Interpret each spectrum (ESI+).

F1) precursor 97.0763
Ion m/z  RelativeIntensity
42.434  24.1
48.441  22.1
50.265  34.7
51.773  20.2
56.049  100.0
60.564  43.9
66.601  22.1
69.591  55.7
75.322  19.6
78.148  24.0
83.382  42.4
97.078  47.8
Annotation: Ion formula C5H9N2+; adduct and structure open. A better scan would help confirm this. Some main peaks are unassigned, so the spectrum may be mixed. It comes off at 181 s.

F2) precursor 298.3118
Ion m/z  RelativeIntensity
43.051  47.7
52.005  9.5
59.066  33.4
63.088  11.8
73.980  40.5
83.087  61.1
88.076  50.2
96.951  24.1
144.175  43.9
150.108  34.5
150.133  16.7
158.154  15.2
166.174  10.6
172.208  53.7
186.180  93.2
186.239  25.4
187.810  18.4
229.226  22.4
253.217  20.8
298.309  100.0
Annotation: Low-mass fragments fit 158.154 C9H20NO+, 88.076 C4H10NO+. It comes off at 181 s.

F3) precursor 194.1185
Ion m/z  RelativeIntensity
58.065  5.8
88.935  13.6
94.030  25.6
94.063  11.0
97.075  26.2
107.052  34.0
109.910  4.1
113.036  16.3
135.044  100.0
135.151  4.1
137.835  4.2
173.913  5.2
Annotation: Ion formula C11H16NO2+; adduct and structure open. A better scan would help confirm this. Some main peaks are unassigned, so the spectrum may be mixed. It comes off at 185 s.

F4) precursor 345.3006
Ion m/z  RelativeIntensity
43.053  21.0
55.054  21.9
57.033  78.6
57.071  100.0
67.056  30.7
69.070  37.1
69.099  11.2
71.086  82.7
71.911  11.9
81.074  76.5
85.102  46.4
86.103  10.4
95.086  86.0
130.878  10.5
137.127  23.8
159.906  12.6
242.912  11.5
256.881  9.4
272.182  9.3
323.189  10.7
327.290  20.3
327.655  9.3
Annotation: Ion formula C20H41O4+; adduct and structure open. A better scan would help confirm this. (p = 0.92). It comes off at 187 s.
Peak assignments: 43.053 C3H7+; 55.054 C4H7+; 57.033 C3H5O+; 69.070 C5H9+; 71.086 C5H11+; 85.102 C6H13+; 95.086 C7H11+

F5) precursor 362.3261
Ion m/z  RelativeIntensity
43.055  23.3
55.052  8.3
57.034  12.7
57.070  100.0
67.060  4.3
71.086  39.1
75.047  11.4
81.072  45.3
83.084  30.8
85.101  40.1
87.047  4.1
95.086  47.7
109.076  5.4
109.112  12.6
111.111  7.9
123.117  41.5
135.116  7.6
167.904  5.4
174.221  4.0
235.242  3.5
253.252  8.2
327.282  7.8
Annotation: Tentative composition C20H44NO4+. Another ion of the same compound would help confirm this. (p = 0.77). It comes off at 187 s.
Peak assignments: 43.055 C3H7+; 57.034 C3H5O+; 57.070 C4H9+; 71.086 C5H11+; 85.101 C6H13+; 135.116 C10H15+; 253.252 C17H33O+

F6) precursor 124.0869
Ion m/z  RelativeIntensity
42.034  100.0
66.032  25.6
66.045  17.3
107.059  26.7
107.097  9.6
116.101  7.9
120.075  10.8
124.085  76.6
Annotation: Tentative composition C6H10N3+. (p = 0.65). It comes off at 188 s.
Peak assignments: 42.034 C2H4N+ (loss of C4H6N2); 107.059 C6H7N2+ (loss of NH3); 124.085 C6H10N3+ precursor

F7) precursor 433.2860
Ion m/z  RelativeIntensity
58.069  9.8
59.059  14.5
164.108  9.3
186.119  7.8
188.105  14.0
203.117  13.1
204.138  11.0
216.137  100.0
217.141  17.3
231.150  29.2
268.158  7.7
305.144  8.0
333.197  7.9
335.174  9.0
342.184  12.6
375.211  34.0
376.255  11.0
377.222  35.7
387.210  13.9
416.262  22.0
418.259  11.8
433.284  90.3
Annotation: Ion C28H37N2O2+, likely [M+H]+ of C28H36N2O2; structure open. (p = 0.74). It comes off at 189 s.
Peak assignments: 203.117 C12H15N2O+; 204.138 C13H18NO+; 216.137 C14H18NO+; 335.174 C21H23N2O2+ (loss of C7H14); 377.222 C24H29N2O2+ (loss of C4H8); 418.259 C27H34N2O2+•; 433.284 C28H37N2O2+ precursor
Structure candidates for C28H36N2O2 [M+H]+, most likely first: CCOc1ccc2c(c1)C(C)=CC(C)(C)N2c1cc(OCC)cc2c1NC(C)(C)C=C2C, p=0.39; not listed, p=0.61

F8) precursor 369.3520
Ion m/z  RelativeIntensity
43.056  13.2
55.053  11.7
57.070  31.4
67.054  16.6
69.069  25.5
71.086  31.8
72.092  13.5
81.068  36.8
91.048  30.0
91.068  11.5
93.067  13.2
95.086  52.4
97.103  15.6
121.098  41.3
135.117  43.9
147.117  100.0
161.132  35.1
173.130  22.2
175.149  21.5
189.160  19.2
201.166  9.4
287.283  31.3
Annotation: Ion formula C27H45+; adduct and structure open. It comes off at 190 s.

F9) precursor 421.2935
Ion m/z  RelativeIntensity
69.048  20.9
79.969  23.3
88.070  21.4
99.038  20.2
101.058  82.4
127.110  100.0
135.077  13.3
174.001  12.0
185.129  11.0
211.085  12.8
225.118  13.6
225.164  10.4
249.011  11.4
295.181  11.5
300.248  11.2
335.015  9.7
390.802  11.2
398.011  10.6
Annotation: Ion formula C23H42NaO5+; adduct and structure open. Another ion of the same compound would help confirm this. It comes off at 191 s.

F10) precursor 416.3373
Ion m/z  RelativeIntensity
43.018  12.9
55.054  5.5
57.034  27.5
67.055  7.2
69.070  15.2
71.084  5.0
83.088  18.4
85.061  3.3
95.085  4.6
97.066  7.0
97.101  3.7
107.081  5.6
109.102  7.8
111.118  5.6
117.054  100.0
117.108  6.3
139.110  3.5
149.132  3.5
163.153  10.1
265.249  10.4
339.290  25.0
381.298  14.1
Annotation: Formula candidates: C23H46NO5+ (score 0.11, explains 32%). Precursor loses H2O + NH3 to 381.298. Low-mass fragments fit 117.054 C5H9O3+, 107.081 C3H11N2O2+, 55.054 C4H7+, 43.018 C2H3O+. It comes off at 193 s.

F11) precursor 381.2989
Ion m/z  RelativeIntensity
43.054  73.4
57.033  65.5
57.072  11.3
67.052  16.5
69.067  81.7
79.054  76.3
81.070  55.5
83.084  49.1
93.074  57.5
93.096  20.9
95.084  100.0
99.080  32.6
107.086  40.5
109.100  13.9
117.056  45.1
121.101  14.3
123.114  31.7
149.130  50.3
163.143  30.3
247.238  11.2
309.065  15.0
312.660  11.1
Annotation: Low-mass fragments fit 109.100 C8H13+, 99.080 C6H11O+, 81.070 C6H9+, 79.054 C6H7+, 57.033 C3H5O+, 43.054 C3H7+. It comes off at 193 s.

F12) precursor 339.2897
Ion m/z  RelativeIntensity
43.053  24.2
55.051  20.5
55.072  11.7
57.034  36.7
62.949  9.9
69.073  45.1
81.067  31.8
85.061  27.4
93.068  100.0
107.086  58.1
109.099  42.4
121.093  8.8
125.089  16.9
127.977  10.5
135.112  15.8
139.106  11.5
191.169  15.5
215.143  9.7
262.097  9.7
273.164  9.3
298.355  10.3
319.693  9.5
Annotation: Tentative composition C21H39O3+. Some main peaks are unassigned, so the spectrum may be mixed. It comes off at 195 s.

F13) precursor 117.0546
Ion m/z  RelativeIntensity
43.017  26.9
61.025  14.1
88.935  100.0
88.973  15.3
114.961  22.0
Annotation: Tentative composition C5H9O3+. Some main peaks are unassigned, so the spectrum may be mixed. It comes off at 195 s.

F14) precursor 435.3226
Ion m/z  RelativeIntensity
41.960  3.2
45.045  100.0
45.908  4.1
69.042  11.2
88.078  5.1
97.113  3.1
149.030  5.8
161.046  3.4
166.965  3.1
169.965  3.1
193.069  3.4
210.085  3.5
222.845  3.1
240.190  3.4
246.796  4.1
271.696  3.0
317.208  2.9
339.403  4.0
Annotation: Formula candidates: C25H43N2O4+ (score 0.11, explains 27%). It comes off at 201 s.

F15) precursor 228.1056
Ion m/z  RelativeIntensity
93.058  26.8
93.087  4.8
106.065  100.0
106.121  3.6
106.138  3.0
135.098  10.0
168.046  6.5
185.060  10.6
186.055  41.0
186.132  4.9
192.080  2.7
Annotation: Tentative composition C11H18NO2S+. The call may need more than this one scan. (p = 0.79). It comes off at 204 s.
Peak assignments: 106.065 C7H8N+; 168.046 C8H10NOS+ (loss of C3H8O)

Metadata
Sample origin: Mus musculus
This injection: method: Q-TOF positive mode, MS/MS, CSH column
Study: Metabolomics Workbench ST000321 - GNPS - Effects of LGG on current drinkers gut metabolism
